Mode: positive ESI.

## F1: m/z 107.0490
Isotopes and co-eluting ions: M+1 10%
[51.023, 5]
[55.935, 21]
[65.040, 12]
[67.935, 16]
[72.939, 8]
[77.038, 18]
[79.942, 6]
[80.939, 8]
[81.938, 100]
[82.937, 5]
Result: Mass differences fit CH2O to 77.038, C2H2O to 65.040. Low-mass fragments fit 77.038 C6H5+, 51.023 C4H3+. RT = 3.5 min CE 30.

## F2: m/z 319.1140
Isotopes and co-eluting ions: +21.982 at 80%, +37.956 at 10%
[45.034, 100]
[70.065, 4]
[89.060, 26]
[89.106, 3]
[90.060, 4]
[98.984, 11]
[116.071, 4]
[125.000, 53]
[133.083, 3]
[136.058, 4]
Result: Low-mass fragments fit 89.060 C4H9O2+, 45.034 C2H5O+. Possible markers: 89.060 (polyethylene glycol unit). Tentative formulas, best first: C10H24O9P+ 0.33. RT = 3.6 min CE 30.

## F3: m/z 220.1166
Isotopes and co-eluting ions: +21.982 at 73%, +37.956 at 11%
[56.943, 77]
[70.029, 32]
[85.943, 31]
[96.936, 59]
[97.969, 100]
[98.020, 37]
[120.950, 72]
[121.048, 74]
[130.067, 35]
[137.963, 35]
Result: Low-mass fragments fit 70.029 C3H4NO+. RT = 3.8 min CE 30.

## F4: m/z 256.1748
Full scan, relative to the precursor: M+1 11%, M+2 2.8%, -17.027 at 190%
[45.034, 100] "C2H5O+"
[46.039, 3]
[89.061, 14]
[90.066, 3]
Result: Likely formula C10H22O6 ([M+NH4]+, ion C10H26NO6+). Another ion of the same compound would help confirm this. RT = 4.0 min CE 30.

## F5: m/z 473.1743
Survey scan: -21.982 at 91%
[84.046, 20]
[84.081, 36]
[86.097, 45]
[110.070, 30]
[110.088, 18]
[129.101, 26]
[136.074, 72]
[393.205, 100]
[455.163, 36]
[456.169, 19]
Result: Low-mass fragments fit 86.097 C5H12N+, 84.081 C5H10N+. Possible markers: 86.097 (leucine or isoleucine immonium), 84.081 (lysine or pipecolate immonium). RT = 4.1 min CE 30.

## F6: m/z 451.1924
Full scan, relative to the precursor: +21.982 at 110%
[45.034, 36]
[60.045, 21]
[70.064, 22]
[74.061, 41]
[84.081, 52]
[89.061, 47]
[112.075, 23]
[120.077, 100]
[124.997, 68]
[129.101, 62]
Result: Low-mass fragments fit 84.081 C5H10N+, 60.045 C2H6NO+, 45.034 C2H5O+. Possible markers: 84.081 (lysine or pipecolate immonium). RT = 4.1 min CE 30.

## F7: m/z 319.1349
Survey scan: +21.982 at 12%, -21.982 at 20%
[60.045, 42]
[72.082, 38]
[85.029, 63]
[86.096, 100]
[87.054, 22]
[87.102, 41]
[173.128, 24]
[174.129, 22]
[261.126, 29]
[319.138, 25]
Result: Low-mass fragments fit 86.096 C5H12N+, 85.029 C4H5O2+. Possible markers: 86.096 (leucine or isoleucine immonium). RT = 4.2 min CE 30.

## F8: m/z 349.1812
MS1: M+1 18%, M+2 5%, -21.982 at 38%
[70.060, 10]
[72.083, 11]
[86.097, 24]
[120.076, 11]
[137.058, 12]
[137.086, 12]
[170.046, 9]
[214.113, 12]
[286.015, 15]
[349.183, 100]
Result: No annotation. RT = 4.3 min CE 30.

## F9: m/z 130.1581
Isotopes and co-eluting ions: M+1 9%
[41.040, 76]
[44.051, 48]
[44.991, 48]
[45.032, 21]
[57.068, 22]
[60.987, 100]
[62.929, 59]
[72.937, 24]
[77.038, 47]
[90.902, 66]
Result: Ion formula probably C8H20N+. A better scan would help confirm this. Some main peaks are unassigned, so the spectrum may be mixed. RT = 4.3 min CE 30.

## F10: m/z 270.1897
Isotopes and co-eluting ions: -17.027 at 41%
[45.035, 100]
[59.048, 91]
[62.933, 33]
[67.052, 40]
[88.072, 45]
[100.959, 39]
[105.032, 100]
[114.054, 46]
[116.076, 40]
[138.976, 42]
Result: Unassigned. RT = 4.4 min CE 30.

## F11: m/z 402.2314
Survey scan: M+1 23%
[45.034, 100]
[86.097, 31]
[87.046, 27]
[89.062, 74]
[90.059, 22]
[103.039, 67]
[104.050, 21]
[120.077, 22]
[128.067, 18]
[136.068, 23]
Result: Low-mass fragments fit 104.050 C7H6N+, 103.039 C4H7O3+, 86.097 C5H12N+, 45.034 C2H5O+. Possible markers: 86.097 (leucine or isoleucine immonium). RT = 4.4 min CE 30.

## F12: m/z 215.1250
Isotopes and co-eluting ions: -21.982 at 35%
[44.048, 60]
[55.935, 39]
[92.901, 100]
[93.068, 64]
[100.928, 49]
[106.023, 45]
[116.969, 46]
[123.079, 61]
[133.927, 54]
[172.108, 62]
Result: Ion formula probably C9H20NaO4+. Another ion of the same compound would help confirm this. Some main peaks are unassigned, so the spectrum may be mixed. RT = 4.5 min CE 30.

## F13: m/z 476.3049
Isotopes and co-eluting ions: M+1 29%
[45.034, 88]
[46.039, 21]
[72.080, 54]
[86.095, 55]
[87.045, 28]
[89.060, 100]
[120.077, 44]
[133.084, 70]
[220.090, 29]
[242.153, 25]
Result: [M+NH4]+ of C20H42O11, probably decaethylene glycol, OCCOCCOCCOCCOCCOCCOCCOCCOCCOCCO. RT = 4.5 min CE 30.

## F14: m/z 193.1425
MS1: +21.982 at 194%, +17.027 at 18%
[41.042, 11]
[42.042, 6]
[51.940, 12]
[52.942, 7]
[54.036, 8]
[59.049, 100] "C3H7O+"
[59.085, 9]
[67.939, 16]
[107.049, 32]
[135.044, 14]
Result: Ion formula probably C9H21O4+. RT = 4.5 min CE 30.

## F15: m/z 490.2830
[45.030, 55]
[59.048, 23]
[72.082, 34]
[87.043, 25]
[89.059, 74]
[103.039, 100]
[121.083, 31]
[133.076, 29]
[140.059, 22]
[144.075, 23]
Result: Low-mass fragments fit 133.076 C8H9N2+, 103.039 C4H7O3+, 89.059 C4H9O2+. Possible markers: 89.059 (polyethylene glycol unit). RT = 4.5 min CE 30.

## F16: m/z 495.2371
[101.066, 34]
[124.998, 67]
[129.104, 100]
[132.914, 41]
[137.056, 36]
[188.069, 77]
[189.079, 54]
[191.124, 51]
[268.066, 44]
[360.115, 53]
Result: No confident match or formula. RT = 4.6 min CE 30.

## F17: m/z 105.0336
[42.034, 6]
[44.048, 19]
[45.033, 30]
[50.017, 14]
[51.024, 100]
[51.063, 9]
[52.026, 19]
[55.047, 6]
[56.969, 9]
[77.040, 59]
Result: Ion formula probably C7H5O+. The call may need more than this one scan. RT = 4.6 min CE 30.

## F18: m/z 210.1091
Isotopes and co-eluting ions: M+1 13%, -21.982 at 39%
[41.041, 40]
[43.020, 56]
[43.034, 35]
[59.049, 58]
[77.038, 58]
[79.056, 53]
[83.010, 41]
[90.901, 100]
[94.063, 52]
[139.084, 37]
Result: Low-mass fragments fit 59.049 C3H7O+. RT = 4.6 min CE 30.

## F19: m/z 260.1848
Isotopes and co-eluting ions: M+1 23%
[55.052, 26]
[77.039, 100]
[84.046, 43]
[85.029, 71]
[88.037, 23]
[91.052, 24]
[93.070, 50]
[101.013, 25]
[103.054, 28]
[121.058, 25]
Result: Ion formula probably C13H26NO4+. Some main peaks are unassigned, so the spectrum may be mixed. RT = 4.7 min CE 30.

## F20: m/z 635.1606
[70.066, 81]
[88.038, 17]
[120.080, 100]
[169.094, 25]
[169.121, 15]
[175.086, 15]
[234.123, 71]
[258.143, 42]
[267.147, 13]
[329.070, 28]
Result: Low-mass fragments fit 120.080 C8H10N+, 70.066 C4H8N+. Possible markers: 120.080 (phenylalanine immonium), 70.066 (proline immonium). The spectrum may be mixed. RT = 4.8 min CE 30.

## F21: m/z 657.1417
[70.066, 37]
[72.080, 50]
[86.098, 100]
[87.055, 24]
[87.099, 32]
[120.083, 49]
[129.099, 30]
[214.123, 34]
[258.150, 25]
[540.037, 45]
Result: Low-mass fragments fit 87.055 C3H7N2O+, 72.080 C4H10N+. RT = 4.8 min CE 30.

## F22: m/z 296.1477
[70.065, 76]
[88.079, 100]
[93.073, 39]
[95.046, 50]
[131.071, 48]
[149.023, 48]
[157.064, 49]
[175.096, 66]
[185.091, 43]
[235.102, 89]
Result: Low-mass fragments fit 131.071 C6H11O3+, 70.065 C4H8N+. Possible markers: 70.065 (proline immonium). RT = 4.9 min CE 30.

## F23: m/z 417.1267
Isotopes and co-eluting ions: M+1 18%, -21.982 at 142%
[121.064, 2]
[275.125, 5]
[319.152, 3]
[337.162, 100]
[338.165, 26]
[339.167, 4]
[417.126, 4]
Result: Mass differences fit HPO3 to 337.162. Tentative formulas, best first: C16H27NaO9P+ 0.54. Top candidate: [M+Na]+ of C16H27O9P. RT = 5.0 min CE 30.

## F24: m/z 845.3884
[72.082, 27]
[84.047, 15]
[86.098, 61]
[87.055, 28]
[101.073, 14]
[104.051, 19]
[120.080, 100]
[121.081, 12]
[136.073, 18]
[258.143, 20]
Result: Low-mass fragments fit 120.080 C8H10N+, 87.055 C3H7N2O+. Possible markers: 120.080 (phenylalanine immonium). The spectrum may be mixed. RT = 5.1 min CE 30.

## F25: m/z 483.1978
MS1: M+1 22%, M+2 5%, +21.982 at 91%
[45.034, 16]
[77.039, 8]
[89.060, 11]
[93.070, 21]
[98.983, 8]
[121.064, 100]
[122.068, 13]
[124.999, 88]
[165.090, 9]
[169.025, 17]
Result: Low-mass fragments fit 93.070 C7H9+, 89.060 C4H9O2+, 77.039 C6H5+. RT = 5.2 min CE 30.

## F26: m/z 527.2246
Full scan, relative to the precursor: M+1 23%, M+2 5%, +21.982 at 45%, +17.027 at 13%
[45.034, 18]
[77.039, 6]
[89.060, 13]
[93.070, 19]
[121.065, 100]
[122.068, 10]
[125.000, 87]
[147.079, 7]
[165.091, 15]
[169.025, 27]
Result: Low-mass fragments fit 169.025 C6H5N2O4+, 121.065 C8H9O+, 93.070 C7H9+, 89.060 C4H9O2+, 77.039 C6H5+, 45.034 C2H5O+. RT = 5.2 min CE 30.

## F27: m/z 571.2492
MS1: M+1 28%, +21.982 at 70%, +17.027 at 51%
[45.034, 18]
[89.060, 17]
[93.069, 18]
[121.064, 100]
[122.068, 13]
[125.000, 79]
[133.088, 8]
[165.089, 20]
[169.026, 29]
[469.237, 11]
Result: Low-mass fragments fit 93.069 C7H9+, 89.060 C4H9O2+, 45.034 C2H5O+. Possible markers: 89.060 (polyethylene glycol unit). RT = 5.3 min CE 30.

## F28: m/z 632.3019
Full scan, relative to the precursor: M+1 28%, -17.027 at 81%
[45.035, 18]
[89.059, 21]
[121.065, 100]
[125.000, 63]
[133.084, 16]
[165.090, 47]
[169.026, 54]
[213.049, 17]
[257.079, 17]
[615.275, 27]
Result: Low-mass fragments fit 121.065 C8H9O+. RT = 5.3 min CE 30.

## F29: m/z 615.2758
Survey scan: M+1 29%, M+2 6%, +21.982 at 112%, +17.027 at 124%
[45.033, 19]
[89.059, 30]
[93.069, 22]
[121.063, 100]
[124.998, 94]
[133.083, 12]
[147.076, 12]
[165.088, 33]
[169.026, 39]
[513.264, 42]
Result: Low-mass fragments fit 147.076 C5H11N2O3+, 89.059 C4H9O2+, 45.033 C2H5O+. Possible markers: 89.059 (polyethylene glycol unit). RT = 5.3 min CE 30.

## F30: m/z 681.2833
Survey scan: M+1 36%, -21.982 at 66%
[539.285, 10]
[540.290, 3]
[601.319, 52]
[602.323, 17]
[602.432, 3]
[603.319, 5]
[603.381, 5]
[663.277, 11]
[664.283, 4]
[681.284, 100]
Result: Mass differences fit H2O to 663.277, HPO3 to 601.319. RT = 5.4 min CE 30.

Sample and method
Instrument: Agilent 6530 QTOF
Run type: pooled QC
Method: metabolomics, positive mode, reversed phase C18, Agilent 6530 QTOF
Sample metadata: chromatography: Reversed phase; Agilent ZORBAX Eclipse Plus C18 (50 x 2.1mm,1.8um); material: Blood (serum)
Project: A multi-omic census reveals obesity-associated microRNA miR-let-7 as novel instigator of adipose mitochondrial dysfunction and of intergenerational metabolic decline.
